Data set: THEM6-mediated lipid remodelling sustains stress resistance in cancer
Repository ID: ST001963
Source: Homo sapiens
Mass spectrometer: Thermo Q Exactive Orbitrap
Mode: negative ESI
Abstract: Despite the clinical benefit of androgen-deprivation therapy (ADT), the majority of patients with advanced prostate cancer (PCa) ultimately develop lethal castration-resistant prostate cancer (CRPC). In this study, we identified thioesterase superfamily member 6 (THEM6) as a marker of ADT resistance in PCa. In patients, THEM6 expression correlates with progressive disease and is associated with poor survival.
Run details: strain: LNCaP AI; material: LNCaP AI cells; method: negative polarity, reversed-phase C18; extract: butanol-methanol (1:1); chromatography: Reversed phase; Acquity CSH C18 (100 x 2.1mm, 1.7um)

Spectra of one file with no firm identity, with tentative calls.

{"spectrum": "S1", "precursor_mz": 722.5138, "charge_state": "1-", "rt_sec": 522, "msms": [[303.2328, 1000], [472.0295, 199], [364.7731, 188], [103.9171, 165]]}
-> Likely formula C41H74NO7P ([M-H]-, ion C41H73NO7P-). Estimated probability 0.78.

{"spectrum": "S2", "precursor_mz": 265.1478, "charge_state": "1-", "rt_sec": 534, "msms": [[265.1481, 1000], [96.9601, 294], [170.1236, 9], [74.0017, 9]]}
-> Best ion formula, uncertain: C12H25O4S-. Estimated probability 0.51.
Structure candidates for C12H26O4S [M-H]-, most likely first: Dodecyl sulfate, CCCCCCCCCCCCOS(=O)(=O)O, p=30% | none of these, p=70%

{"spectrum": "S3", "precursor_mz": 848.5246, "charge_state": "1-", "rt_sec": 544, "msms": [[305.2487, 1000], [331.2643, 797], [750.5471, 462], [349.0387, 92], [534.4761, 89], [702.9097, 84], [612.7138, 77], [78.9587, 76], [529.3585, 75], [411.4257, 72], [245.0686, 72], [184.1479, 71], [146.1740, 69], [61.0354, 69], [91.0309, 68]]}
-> Mass differences fit H3PO4 to 750.5471.

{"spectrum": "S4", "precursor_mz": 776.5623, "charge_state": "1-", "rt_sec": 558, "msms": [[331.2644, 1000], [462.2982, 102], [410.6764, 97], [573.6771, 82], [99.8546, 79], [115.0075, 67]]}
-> Fragments: 462.2982 C23H45NO6P-, 331.2644 C22H35O2-. Likely the lipid PE O-40:6 (C45H80NO7P, [M-H]-). Estimated probability 0.81.

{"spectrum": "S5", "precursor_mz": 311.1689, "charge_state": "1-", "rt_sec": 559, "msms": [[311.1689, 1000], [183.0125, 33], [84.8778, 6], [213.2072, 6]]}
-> Tentatively C11-LAS, CCCCCCC(CCCC)c1ccc(S(=O)(=O)O)cc1 or a related isomer (C17H28O3S, [M-H]-). Estimated probability 0.64.
Structure candidates for C17H28O3S [M-H]-, most likely first: C11-LAS, CCCCCCC(CCCC)c1ccc(S(=O)(=O)O)cc1, p=23% | 4-undecan-3-ylbenzenesulfonic acid, CCCCCCCCC(CC)c1ccc(S(=O)(=O)O)cc1, p=8% | none of these, p=69%

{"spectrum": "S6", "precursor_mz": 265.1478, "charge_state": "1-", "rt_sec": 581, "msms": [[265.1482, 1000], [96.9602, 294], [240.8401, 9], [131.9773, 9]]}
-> Tentative formulas, best first: C12H25O4S- (59% of fragment height).

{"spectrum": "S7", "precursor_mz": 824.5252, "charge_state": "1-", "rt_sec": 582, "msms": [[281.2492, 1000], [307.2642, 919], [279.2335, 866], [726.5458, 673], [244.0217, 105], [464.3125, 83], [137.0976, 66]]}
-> Mass differences fit H3PO4 to 726.5458.

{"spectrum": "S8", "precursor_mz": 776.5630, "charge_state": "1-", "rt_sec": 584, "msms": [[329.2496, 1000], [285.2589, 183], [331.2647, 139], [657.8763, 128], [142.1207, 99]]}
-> Peaks explained: 329.2496 C22H33O2-, 285.2589 C21H33-. Ion formula C45H79NO7P-; adduct and structure open. Likely class: Glycerophospholipids. Estimated probability 0.94.

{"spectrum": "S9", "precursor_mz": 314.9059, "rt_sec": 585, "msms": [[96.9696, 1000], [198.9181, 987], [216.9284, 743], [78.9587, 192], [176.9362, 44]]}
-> Likely inorganic or metal-containing ion. Estimated probability 0.80.

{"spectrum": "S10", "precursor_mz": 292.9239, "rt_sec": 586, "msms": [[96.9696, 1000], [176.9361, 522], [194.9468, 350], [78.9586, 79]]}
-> Likely inorganic or metal-containing ion. Estimated probability 0.80.

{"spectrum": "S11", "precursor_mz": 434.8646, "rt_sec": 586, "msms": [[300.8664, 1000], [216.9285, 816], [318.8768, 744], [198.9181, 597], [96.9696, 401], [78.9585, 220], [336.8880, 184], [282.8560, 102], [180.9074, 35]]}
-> Likely inorganic or metal-containing ion. Estimated probability 0.80.

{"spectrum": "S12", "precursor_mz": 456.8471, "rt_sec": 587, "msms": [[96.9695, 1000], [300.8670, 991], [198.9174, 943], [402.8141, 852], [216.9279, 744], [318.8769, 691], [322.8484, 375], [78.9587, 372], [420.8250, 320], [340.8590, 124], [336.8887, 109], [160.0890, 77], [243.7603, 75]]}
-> Likely inorganic or metal-containing ion. Estimated probability 0.80.

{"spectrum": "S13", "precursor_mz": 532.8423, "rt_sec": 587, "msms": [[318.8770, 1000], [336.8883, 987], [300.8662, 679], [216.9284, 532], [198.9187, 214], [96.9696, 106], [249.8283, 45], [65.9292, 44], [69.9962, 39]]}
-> Likely inorganic or metal-containing ion. Estimated probability 0.80.

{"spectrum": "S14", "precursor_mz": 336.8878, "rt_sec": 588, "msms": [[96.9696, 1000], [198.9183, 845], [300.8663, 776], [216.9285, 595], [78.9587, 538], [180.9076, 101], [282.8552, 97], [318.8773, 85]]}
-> Likely inorganic or metal-containing ion. Estimated probability 0.80.

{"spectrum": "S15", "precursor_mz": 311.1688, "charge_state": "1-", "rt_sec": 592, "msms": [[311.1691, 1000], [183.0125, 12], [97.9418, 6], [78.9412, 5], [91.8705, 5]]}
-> Best ion formula, uncertain: C17H27O3S-. This scan alone may not settle the call.

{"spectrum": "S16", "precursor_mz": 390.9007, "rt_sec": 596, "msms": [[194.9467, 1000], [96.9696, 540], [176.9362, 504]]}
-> Likely inorganic or metal-containing ion. Estimated probability 0.80.

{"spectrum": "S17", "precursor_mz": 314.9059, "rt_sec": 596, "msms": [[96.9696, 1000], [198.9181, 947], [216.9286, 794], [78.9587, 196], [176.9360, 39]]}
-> Likely inorganic or metal-containing ion. Estimated probability 0.80.

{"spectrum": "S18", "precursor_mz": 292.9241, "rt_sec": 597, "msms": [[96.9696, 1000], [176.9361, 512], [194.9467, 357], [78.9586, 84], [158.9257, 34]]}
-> Likely inorganic or metal-containing ion. Estimated probability 0.80.

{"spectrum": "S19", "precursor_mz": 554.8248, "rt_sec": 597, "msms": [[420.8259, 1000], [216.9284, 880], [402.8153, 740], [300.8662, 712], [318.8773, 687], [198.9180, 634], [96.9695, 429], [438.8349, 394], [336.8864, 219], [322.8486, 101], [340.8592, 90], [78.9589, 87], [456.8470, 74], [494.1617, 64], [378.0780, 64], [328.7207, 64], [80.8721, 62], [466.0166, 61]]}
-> Likely inorganic or metal-containing ion. Estimated probability 0.80.

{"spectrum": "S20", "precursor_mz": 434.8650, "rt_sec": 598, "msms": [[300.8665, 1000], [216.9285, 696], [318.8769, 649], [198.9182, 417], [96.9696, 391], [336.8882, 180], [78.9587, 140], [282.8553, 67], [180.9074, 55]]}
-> Likely inorganic or metal-containing ion. Estimated probability 0.80.

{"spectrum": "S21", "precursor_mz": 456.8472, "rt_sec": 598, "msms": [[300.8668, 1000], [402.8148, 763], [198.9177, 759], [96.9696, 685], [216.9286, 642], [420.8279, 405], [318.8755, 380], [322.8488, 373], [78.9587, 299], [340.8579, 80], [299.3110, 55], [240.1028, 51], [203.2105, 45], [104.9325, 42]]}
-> Likely inorganic or metal-containing ion. Estimated probability 0.80.

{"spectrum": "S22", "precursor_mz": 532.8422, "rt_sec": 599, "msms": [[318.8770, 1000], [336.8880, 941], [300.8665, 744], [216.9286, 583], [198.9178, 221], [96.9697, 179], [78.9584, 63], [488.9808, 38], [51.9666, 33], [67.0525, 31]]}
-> Likely inorganic or metal-containing ion. Estimated probability 0.80.

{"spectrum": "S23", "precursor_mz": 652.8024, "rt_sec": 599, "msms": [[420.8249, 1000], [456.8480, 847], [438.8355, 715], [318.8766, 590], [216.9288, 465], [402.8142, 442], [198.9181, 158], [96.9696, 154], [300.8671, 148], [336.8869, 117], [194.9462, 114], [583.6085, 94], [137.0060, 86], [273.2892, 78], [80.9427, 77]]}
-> Likely inorganic or metal-containing ion. Estimated probability 0.80.

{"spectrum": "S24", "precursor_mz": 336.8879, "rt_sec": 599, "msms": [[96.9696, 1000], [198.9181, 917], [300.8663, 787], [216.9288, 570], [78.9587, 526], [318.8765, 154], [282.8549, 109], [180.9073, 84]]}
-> Likely inorganic or metal-containing ion. Estimated probability 0.80.

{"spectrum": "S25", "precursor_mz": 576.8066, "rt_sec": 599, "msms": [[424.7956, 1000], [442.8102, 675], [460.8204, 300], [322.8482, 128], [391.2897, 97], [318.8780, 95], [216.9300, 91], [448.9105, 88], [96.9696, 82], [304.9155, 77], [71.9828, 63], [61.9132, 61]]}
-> Likely inorganic or metal-containing ion. Estimated probability 0.80.
